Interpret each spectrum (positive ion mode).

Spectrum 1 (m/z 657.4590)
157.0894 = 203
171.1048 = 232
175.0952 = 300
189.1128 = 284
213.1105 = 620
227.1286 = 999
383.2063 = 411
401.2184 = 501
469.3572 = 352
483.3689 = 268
Ion formula C36H65O10+; adduct and structure open. This scan alone may not settle the call. Retention time: 8.1 min.

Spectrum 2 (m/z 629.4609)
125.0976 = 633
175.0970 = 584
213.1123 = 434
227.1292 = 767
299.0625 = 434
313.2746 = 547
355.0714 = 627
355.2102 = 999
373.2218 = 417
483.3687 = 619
Reads as siloxane background ion. This scan alone may not settle the call. Confidence 0.93. Retention time: 8.1 min.

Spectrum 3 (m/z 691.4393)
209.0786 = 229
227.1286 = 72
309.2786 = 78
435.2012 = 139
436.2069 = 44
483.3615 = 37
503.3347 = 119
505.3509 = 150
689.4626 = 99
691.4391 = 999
Tentative composition C37H64NaO10+. Retention time: 8.1 min.
Fragment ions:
  m/z 691.4391 precursor
  m/z 435.2012 C21H32NaO8+
  m/z 309.2786 C20H37O2+
  m/z 227.1286 C12H19O4+
  m/z 209.0786 C9H14NaO4+

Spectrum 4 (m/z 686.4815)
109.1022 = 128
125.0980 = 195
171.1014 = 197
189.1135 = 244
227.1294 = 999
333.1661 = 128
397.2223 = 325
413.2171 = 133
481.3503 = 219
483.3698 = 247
C37H68NO10+; most likely C37H64O10 as [M+NH4]+. No structure assigned. Another ion of the same compound would help confirm this. Confidence 0.70. Retention time: 8.1 min.
Fragment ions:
  m/z 483.3698 C28H51O6+
  m/z 481.3503 C28H49O6+
  m/z 413.2171 C21H33O8+
  m/z 397.2223 C21H33O7+
  m/z 333.1661 C26H21+
  m/z 227.1294 C12H19O4+
  m/z 171.1014 C9H15O3+
  m/z 109.1022 C8H13+

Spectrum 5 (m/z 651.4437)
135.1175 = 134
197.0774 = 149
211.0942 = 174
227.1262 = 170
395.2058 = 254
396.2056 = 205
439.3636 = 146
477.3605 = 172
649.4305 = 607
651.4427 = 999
By mass alone: 135.1175 C10H15+. Formula: undetermined. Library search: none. Retention time: 8.1 min.

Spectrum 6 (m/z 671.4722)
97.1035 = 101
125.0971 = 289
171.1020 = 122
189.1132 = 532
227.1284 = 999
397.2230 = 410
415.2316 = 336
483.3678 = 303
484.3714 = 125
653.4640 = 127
Tentative composition C37H67O10+. Retention time: 8.2 min.
Fragment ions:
  m/z 653.4640 C37H65O9+ (H2O lost)
  m/z 483.3678 C28H51O6+
  m/z 415.2316 C21H35O8+
  m/z 397.2230 C21H33O7+
  m/z 227.1284 C12H19O4+
  m/z 189.1132 C9H17O4+
  m/z 171.1020 C9H15O3+
  m/z 125.0971 C8H13O+

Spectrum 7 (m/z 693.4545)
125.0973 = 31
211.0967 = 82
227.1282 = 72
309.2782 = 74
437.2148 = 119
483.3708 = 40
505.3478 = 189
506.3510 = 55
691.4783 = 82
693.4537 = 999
Tentative composition C37H66NaO10+. Retention time: 8.1 min.
Fragment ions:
  m/z 693.4537 precursor
  m/z 505.3478 C28H50NaO6+
  m/z 483.3708 C28H51O6+
  m/z 437.2148 C21H34NaO8+
  m/z 227.1282 C12H19O4+
  m/z 211.0967 C11H15O4+

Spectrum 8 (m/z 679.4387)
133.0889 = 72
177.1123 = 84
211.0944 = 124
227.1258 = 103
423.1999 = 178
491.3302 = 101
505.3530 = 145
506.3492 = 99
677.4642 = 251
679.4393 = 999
Ion formula C36H64NaO10+; adduct and structure open. Another ion of the same compound would help confirm this. Retention time: 8.1 min.

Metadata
Sample origin: Homo sapiens
Instrument: maXis
Preparation in this study: Skin sampled with 50% ethanol-soaked cotton swabs, extracted with 100% methanol, internal standards sulfamethizole and sulfachloropyridazine; reverse-phase C18 LC-MS, ESI positive, maXis Impact HD.
This injection: side: Right; clinical group: transplant recipients, chronic illness; time: lab visit; material: hand skin swab; method: reverse phase C18, ESI positive, maXis Impact HD; extract: methanol 100%; treatment: immunosuppressant therapy after organ transplant
Study: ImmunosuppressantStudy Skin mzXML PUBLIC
